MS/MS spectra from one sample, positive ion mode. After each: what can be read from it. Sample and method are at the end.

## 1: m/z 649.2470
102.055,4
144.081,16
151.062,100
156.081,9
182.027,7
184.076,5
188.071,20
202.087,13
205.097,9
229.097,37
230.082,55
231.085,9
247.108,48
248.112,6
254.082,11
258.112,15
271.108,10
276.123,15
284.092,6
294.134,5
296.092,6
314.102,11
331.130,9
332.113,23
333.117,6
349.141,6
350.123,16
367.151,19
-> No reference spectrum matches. No formula scored well. Low-mass fragments fit 156.081 C11H10N+, 151.062 C6H7N4O+, 144.081 C10H10N+. Eluted at 3.1 min. CE 35.

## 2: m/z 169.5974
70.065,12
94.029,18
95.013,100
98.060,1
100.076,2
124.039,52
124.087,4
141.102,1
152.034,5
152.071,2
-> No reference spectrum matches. No formula scored well. Eluted at 2.9 min. CE 35.

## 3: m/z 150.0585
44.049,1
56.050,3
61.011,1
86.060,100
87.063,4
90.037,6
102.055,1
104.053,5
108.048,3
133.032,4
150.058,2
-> Tentatively Methionine, CSCCC(N)C(=O)O (C5H11NO2S, [M+H]+). Eluted at 1.2 min. CE 35.
Possible structures for C5H11NO2S [M+H]+ (probability): Methionine, CSCCC(N)C(=O)O 0.57; other 0.43
Peak assignments: 86.060 C4H8NO+ loss of CH4OS; 90.037 C3H8NS+ loss of C2H4O2; 104.053 C4H10NS+ loss of CH2O2; 150.058 C5H12NO2S+ (precursor)

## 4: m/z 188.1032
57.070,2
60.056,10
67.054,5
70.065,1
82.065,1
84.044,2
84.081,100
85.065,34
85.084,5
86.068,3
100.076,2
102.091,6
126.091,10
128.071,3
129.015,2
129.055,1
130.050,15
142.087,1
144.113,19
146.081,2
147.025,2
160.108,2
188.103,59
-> Likely formula C7H13N3O3 ([M+H]+, ion C7H14N3O3+). Eluted at 1.0 min. CE 35.
Possible structures for C7H13N3O3 [M+H]+ (probability): 6-(diaminomethylideneamino)-2-oxohexanoic acid, NC(N)=NCCCCC(=O)C(=O)O 0.37; 5-guanidino-3-methyl-2-oxopentanoic acid, CC(CCNC(=N)N)C(=O)C(=O)O 0.10; other 0.53
Peak assignments: 67.054 C5H7+ loss of C2H7N3O3; 84.081 C5H10N+ loss of C2H4N2O3; 85.065 C5H9O+ loss of C2H5N3O2; 102.091 C5H12NO+ loss of C2H2N2O2; 130.050 C5H8NO3+ loss of C2H6N2; 144.113 C6H14N3O+ loss of CO2; 188.103 C7H14N3O3+ (precursor)

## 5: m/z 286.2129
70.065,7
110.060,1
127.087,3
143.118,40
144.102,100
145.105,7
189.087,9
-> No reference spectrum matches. Ranked ion formulas (unconfirmed): C14H28N3O3+ (79% of fragment height). If right, neutral C14H27N3O3, [M+H]+. If C14H28N3O3+: fragments: 144.102 C7H14NO2+, 143.118 C7H15N2O+, 70.065 C4H8N+. Eluted at 1.0 min. CE 35.

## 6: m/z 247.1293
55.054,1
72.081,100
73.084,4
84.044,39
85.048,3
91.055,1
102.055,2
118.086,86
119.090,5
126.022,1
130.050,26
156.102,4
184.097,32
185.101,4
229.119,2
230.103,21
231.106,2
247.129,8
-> Likely gamma-glutamylvaline, CC(C)C(NC(=O)CCC(N)C(=O)O)C(=O)O (C10H18N2O5, [M+H]+). Eluted at 2.6 min. CE 35.
Possible structures for C10H18N2O5 [M+H]+ (probability): gamma-glutamylvaline, CC(C)C(NC(=O)CCC(N)C(=O)O)C(=O)O 0.71; 2-amino-5-[[(1S)-1-carboxybutyl]amino]-5-oxopentanoic acid, CCCC(NC(=O)CCC(N)C(=O)O)C(=O)O 0.04; other 0.25
Peak assignments: 72.081 C4H10N+ valine immonium; 84.044 C4H6NO+ loss of C6H13NO4; 118.086 C5H12NO2+ (piece *NC(C(=O)O)C(C)C); 130.050 C5H8NO3+ (piece *C(=O)CCC(N)C(=O)O); 156.102 C8H14NO2+ loss of C2H5NO3; 184.097 C9H14NO3+ loss of CH5NO2; 230.103 C10H16NO5+ loss of NH3; 247.129 C10H19N2O5+ (precursor)

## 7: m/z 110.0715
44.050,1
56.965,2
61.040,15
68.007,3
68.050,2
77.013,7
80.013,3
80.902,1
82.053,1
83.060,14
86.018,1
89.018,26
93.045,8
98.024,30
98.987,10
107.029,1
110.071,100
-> The ion is C5H8N3+. Possibly formed in the source. Eluted at 0.8 min. CE 35.

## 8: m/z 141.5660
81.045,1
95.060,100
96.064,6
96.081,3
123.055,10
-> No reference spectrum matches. No formula scored well. Eluted at 0.9 min. CE 35.

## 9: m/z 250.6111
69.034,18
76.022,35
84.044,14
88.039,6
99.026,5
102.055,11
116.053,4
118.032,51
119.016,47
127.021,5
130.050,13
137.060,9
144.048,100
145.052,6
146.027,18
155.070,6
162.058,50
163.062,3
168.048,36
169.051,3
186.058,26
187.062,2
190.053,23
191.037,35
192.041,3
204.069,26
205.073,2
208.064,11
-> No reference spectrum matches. No formula scored well. Eluted at 4.8 min. CE 35.

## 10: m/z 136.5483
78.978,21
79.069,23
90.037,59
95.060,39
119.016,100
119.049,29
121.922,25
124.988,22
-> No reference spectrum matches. No formula scored well. Eluted at 0.9 min. CE 35.

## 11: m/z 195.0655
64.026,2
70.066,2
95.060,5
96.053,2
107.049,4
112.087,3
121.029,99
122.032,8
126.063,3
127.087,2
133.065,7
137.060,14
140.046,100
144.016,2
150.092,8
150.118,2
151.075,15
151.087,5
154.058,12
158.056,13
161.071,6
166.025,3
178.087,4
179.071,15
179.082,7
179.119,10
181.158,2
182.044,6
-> Best ion formula, uncertain: C10H11O4+. Eluted at 4.3 min. CE 35.

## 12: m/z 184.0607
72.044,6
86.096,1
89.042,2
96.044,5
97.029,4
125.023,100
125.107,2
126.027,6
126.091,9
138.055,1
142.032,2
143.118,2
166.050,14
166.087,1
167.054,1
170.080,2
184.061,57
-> Tentatively 5-(acetamidomethyl)furan-2-carboxylic acid, CC(=O)NCc1ccc(C(=O)O)o1 (C8H9NO4, [M+H]+). Likely class: Furans. Eluted at 3.9 min. CE 35.
Possible structures for C8H9NO4 [M+H]+ (probability): 5-(acetamidomethyl)furan-2-carboxylic acid, CC(=O)NCc1ccc(C(=O)O)o1 0.53; other 0.47
Peak assignments: 72.044 C3H6NO+ loss of C5H4O3; 96.044 C5H6NO+ loss of C3H4O3; 125.023 C6H5O3+ loss of C2H5NO; 166.050 C8H8NO3+ loss of H2O; 184.061 C8H10NO4+ (precursor)

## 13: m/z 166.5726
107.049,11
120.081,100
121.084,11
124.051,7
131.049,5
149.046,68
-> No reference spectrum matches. No formula scored well. Eluted at 2.7 min. CE 35.

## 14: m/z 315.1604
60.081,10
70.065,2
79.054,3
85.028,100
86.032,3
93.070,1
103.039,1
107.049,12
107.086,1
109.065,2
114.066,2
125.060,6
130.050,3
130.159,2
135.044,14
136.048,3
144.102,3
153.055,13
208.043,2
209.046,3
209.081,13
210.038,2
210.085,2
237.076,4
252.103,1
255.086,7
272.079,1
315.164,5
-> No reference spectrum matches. No formula scored well. Low-mass fragments fit 153.055 C8H9O3+, 125.060 C7H9O2+, 107.049 C7H7O+, 85.028 C4H5O2+, 60.081 C3H10N+. Eluted at 4.8 min. CE 35.

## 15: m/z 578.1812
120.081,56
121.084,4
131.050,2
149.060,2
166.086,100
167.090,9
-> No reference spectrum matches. Ranked ion formulas (unconfirmed): C26H32N3O10S+ (100% of fragment height). Low-mass fragments fit 166.086 C9H12NO2+, 120.081 C8H10N+. Eluted at 2.8 min. CE 35.

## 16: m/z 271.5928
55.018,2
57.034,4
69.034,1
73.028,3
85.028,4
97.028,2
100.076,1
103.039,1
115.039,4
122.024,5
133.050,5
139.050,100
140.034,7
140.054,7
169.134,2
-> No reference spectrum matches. No formula scored well. Eluted at 2.1 min. CE 35.

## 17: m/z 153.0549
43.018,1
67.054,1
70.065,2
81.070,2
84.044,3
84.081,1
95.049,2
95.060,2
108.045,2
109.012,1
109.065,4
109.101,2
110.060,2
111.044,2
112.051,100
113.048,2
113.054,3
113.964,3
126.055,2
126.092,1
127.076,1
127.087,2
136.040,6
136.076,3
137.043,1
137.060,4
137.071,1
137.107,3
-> Best ion formula, uncertain: C8H9O3+. The call may need more than this one scan. The spectrum may be mixed. Eluted at 3.6 min. CE 35.

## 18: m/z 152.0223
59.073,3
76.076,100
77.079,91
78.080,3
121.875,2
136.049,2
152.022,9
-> The ion is C4H7KN3O+. This ion alone may not settle the call. Much of the strong signal is not assigned to this ion. Eluted at 0.8 min. CE 35.

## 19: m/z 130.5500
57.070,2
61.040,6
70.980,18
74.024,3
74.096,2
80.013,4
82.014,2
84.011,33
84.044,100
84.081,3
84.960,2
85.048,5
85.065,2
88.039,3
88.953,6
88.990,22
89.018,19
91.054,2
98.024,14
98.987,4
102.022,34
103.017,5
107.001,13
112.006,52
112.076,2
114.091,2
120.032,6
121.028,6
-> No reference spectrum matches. No formula scored well. Eluted at 0.6 min. CE 35.

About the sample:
Instrument: Thermo Orbitrap Exploris 480
Sample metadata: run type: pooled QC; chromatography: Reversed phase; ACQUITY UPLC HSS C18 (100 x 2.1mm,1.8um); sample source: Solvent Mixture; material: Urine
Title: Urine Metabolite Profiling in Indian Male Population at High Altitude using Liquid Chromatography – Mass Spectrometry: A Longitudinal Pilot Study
